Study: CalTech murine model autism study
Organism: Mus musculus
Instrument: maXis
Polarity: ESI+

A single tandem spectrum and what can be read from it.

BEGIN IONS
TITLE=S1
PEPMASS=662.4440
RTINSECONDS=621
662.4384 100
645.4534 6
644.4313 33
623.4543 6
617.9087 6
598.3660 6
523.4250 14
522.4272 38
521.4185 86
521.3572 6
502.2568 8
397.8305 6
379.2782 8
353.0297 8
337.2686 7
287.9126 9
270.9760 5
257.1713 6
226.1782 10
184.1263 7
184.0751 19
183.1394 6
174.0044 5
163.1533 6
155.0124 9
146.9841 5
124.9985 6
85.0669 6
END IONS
Precursor loses H2O to 644.4313.
